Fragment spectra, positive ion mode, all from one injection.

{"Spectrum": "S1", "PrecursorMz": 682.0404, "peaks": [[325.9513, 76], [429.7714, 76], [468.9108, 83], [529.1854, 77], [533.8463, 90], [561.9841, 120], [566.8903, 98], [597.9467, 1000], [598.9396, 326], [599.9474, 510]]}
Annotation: Likely inorganic or metal-containing ion. tR 1.5 min.

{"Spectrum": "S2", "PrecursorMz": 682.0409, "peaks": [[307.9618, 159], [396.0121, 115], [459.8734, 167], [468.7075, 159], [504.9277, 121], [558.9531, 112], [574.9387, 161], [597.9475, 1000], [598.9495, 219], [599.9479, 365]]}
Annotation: Likely inorganic or metal-containing ion. tR 3.5 min.

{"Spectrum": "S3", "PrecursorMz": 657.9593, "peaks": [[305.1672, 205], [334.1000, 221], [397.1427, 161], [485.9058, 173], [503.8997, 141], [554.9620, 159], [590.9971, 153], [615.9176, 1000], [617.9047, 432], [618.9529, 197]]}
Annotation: Likely inorganic or metal-containing ion. tR 5.1 min.

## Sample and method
Acquired on: maXis
Sample: run type: standard; method: C18 reversed phase, ESI, maXis Q-TOF
Data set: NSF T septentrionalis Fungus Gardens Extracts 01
